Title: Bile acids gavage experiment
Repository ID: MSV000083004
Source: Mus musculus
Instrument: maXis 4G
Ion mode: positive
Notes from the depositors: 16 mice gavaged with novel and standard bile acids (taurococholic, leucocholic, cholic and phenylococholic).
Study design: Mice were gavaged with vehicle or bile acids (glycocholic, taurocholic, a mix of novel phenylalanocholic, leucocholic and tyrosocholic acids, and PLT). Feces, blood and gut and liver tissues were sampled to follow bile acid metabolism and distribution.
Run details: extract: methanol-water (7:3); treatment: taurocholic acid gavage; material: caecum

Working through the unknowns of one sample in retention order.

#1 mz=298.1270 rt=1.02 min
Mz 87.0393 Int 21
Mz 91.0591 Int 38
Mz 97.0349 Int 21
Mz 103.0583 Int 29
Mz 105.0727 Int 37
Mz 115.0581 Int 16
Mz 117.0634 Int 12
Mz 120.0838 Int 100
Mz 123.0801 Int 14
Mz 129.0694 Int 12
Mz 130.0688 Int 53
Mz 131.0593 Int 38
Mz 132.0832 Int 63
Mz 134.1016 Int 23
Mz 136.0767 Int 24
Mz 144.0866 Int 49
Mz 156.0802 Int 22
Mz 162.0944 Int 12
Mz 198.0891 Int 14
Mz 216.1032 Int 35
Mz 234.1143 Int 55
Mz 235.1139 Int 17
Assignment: Mass differences fit CH2O2 + H2O to 234.1143, C6H10O5 to 136.0767. Best ion formula, uncertain: C14H20NO6+. Some main peaks are unassigned, so the spectrum may be mixed.

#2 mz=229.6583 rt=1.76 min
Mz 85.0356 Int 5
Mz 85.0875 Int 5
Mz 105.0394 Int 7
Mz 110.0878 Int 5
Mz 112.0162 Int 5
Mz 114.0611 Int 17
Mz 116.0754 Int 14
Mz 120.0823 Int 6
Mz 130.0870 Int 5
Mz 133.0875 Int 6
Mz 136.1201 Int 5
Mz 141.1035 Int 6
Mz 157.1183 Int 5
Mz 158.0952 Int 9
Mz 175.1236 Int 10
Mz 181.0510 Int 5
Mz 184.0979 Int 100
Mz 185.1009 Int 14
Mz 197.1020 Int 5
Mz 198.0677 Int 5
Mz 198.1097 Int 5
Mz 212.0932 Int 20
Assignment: Unknown.

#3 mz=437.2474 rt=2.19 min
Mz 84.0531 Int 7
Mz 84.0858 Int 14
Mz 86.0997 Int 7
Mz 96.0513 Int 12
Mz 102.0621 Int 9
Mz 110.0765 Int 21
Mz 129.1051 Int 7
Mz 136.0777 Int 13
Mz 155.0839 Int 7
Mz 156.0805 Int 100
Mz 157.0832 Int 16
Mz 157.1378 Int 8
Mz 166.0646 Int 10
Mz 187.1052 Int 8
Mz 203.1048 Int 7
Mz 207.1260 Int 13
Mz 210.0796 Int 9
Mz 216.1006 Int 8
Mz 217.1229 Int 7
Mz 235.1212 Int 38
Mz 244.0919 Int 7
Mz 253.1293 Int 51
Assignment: Best ion formula, uncertain: C20H33N6O5+.
